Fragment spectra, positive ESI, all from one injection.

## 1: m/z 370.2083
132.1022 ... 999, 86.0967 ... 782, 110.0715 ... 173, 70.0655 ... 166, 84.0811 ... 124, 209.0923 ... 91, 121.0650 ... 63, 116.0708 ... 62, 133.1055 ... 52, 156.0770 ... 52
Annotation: Fragments with one fitting formula: 156.0770 C6H10N3O2+, 132.1022 C6H14NO2+, 121.0650 C8H9O+, 116.0708 C5H10NO2+, 110.0715 C5H8N3+, 86.0967 C5H12N+, 84.0811 C5H10N+, 70.0655 C4H8N+. Commonly read as 110.0715 (histidine immonium), 86.0967 (leucine or isoleucine immonium), 70.0655 (proline immonium), though other structures fit. Candidate ion formulas, none certain: C15H32NO9+ 0.14. RT 0.4 min.

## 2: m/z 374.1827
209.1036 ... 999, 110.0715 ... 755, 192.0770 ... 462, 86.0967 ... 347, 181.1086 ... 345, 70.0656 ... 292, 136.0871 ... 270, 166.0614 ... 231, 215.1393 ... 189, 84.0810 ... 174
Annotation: Likely CC(N)C(=O)NC(Cc1cnc[nH]1)C(=O)NC(Cc1ccccc1)C(=O)O or a close isomer (C18H23N5O4, [M+H]+). RT 0.6 min.
Chance of each structure for C18H23N5O4 [M+H]+: CC(N)C(=O)NC(Cc1cnc[nH]1)C(=O)NC(Cc1ccccc1)C(=O)O, p=72% | other, p=28%
Peak assignments: 215.1393 C10H19N2O3+ loss of C8H5N3O | 209.1036 C9H13N4O2+ loss of C9H11NO2 | 192.0770 C9H10N3O2+ loss of C9H14N2O2 | 181.1086 C8H13N4O+ loss of C10H11NO3 | 166.0614 C7H8N3O2+ | 136.0871 C7H10N3+ | 110.0715 C5H8N3+ | 86.0967 C5H12N+ | 84.0810 C5H10N+ | 70.0656 C4H8N+

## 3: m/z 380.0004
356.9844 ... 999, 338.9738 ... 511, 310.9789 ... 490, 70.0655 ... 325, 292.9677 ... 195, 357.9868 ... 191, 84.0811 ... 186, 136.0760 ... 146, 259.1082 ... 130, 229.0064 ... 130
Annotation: Fragments with one fitting formula: 136.0760 C8H10NO+, 84.0811 C5H10N+, 70.0655 C4H8N+. Commonly read as 84.0811 (lysine or pipecolate immonium), 70.0655 (proline immonium), though other structures fit. RT 0.7 min.

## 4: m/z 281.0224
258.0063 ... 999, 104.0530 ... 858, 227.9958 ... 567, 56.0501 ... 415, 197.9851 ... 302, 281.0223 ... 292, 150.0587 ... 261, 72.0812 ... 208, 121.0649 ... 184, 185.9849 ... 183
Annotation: Fragments with one fitting formula: 121.0649 C8H9O+, 72.0812 C4H10N+, 56.0501 C3H6N+. RT 0.8 min.

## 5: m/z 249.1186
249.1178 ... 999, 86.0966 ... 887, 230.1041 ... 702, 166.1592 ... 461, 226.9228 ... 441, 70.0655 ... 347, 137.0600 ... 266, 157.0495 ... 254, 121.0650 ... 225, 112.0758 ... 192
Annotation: Fragments with one fitting formula: 70.0655 C4H8N+. Commonly read as 70.0655 (proline immonium), though other structures fit. RT 0.9 min.

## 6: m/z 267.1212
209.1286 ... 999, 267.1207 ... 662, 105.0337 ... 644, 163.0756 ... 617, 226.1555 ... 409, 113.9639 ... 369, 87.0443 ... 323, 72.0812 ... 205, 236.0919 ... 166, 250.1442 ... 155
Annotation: Fragments with one fitting formula: 87.0443 C4H7O2+, 72.0812 C4H10N+. RT 1.1 min.

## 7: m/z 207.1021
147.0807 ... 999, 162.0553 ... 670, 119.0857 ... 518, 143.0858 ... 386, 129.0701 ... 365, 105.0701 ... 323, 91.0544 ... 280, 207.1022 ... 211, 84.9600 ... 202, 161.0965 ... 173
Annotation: Losses from the precursor: CH2O2 to 161.0965, C2H4O2 to 147.0807, CH2O2 + H2O to 143.0858. Fragments with one fitting formula: 143.0858 C11H11+, 129.0701 C10H9+, 119.0857 C9H11+, 105.0701 C8H9+, 91.0544 C7H7+. Commonly read as 91.0544 (benzyl or tropylium), though other structures fit. RT 1.5 min.

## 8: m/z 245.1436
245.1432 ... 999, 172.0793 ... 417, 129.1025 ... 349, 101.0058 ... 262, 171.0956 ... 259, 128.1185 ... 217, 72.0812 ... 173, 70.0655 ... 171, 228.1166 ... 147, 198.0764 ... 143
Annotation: Losses from the precursor: NH3 to 228.1166. Candidate ion formulas, none certain: C10H21N4OS+ 0.96. Top candidate: [M+H]+ of C10H20N4OS. If C10H21N4OS+: fragment formulas: 228.1166 C10H18N3OS+, 172.0793 C8H14NOS+, 171.0956 C8H15N2S+, 129.1025 C6H13N2O+, 128.1185 C6H14N3+, 101.0058 C4H5OS+, 72.0812 C4H10N+, 70.0655 C4H8N+. RT 1.5 min.

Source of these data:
Species: Mus musculus
Instrument: Q Exactive
Preparation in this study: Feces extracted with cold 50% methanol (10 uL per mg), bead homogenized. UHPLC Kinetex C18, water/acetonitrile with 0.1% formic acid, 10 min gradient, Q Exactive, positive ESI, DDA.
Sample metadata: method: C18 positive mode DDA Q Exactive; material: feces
Study: Maternal Infant Mouse Antibiotics
